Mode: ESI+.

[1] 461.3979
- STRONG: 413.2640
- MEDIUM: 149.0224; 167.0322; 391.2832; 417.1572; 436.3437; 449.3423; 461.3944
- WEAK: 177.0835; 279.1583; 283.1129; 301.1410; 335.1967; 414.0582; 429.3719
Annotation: The ion is C30H53O3+. A better scan would help confirm this. Much of the strong signal is not assigned to this ion. tR 5.2 min.

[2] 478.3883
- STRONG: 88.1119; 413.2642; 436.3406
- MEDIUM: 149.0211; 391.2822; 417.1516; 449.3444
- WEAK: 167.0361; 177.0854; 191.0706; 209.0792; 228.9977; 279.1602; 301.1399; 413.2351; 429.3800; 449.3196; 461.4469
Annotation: The ion is C29H52NO4+. A better scan would help confirm this. tR 5.2 min.
Fragment ions: 88.1119 C5H14N+ | 191.0706 C11H11O3+ | 209.0792 C11H13O4+ | 391.2822 C24H39O4+ (C5H13N lost) | 436.3406 C26H46NO4+ (C3H6 lost)

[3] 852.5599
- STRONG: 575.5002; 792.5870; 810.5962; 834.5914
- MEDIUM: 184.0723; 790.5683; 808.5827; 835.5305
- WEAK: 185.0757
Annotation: Ion formula probably C43H83NO13P+. tR 5.3 min.

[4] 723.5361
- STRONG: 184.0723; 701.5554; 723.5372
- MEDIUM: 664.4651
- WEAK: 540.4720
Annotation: The ion is C39H77N2NaO6P+. Much of the strong signal is not assigned to this ion. tR 5.3 min.

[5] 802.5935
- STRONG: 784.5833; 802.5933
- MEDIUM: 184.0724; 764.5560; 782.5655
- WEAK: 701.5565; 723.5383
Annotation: A weak lead: PC 36:2;O, C44H84NO9P, [M+H]+. tR 5.3 min.
Fragment ions: 184.0724 C5H15NO4P+ | 784.5833 C44H83NO8P+ (H2O lost) | 802.5933 C44H85NO9P+ precursor

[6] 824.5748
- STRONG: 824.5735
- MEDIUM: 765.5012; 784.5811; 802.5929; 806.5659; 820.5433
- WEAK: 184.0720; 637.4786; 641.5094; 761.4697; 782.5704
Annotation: Ion formula probably C46H83NO9P+. Likely class: Glycerophospholipids. A better scan would help confirm this. tR 5.3 min.
Fragment ions: 184.0720 C5H15NO4P+ | 637.4786 C34H70O8P+ | 765.5012 C43H74O9P+ (C3H9N lost) | 806.5659 C46H81NO8P+ (H2O lost) | 824.5735 C46H83NO9P+ precursor

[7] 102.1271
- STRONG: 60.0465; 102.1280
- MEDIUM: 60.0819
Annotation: Ion formula probably C6H16N+. Much of the strong signal is not assigned to this ion. tR 5.4 min.

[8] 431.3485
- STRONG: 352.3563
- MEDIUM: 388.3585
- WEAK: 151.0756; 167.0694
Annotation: Ranked ion formulas (unconfirmed): C23H47N2O5+ (70% of fragment height). The first would be C23H46N2O5 as [M+H]+. Assuming C23H47N2O5+: assigned ions: 167.0694 C9H11O3+, 151.0756 C9H11O2+. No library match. tR 5.4 min.

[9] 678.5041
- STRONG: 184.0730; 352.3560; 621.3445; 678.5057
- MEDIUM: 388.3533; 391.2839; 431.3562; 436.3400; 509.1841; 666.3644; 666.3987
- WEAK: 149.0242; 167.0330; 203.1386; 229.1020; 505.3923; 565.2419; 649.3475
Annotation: Ion formula probably C36H73NO8P+. tR 5.4 min.

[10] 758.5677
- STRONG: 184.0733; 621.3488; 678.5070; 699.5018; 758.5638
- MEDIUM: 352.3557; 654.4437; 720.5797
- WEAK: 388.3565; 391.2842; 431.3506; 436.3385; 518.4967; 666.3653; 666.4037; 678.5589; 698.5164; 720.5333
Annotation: Ion formula probably C42H81NO8P+. tR 5.4 min.

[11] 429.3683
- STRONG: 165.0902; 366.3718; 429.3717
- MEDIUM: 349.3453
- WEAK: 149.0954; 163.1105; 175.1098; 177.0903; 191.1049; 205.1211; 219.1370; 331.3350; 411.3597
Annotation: Ranked ion formulas (unconfirmed): C24H49N2O4+ (76% of fragment height). The first would be C24H48N2O4 as [M+H]+. Assuming C24H49N2O4+: fragments: 205.1211 C13H17O2+, 191.1049 C12H15O2+, 177.0903 C11H13O2+, 165.0902 C10H13O2+, 163.1105 C11H15O+. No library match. tR 5.4 min.

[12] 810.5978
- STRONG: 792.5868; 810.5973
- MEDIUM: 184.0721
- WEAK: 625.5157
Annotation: Ion C46H85NO8P+, likely [M+H]+ of C46H84NO8P; structure open. Likely class: Glycerophospholipids. A better scan would help confirm this. tR 5.5 min.
Fragment ions: 184.0721 C5H15NO4P+ | 792.5868 C46H83NO7P+ (H2O lost) | 810.5973 C46H85NO8P+ precursor

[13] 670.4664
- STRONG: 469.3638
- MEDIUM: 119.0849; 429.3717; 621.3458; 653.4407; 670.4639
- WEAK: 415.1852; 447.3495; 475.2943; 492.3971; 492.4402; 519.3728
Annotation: Ion formula probably C40H64NO7+. A better scan would help confirm this. tR 5.5 min.
Fragment ions: 119.0849 C9H11+ | 429.3717 C29H49O2+ | 469.3638 C31H49O3+ | 492.4402 C31H58NO3+ | 653.4407 C40H61O7+ (NH3 lost) | 670.4639 C40H64NO7+ precursor

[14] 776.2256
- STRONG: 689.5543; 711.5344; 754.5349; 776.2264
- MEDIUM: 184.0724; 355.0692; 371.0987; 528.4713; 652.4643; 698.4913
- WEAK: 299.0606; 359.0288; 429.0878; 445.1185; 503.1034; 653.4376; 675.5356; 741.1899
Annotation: Likely siloxane background ion. A better scan would help confirm this. tR 5.6 min.

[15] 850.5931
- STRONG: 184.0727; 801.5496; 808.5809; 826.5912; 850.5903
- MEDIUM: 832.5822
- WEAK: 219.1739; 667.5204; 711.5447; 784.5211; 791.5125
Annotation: A weak lead: PC 40:6;O, C48H84NO9P, [M+H]+. tR 5.6 min.
Fragment ions: 184.0727 C5H15NO4P+ | 219.1739 C15H23O+ | 784.5211 C46H75NO7P+ (C2H10O2 lost) | 808.5809 C46H83NO8P+ (C2H2O lost) | 832.5822 C48H83NO8P+ (H2O lost) | 850.5903 C48H85NO9P+ precursor

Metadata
Sample origin: Homo sapiens
Material: plasma
Study: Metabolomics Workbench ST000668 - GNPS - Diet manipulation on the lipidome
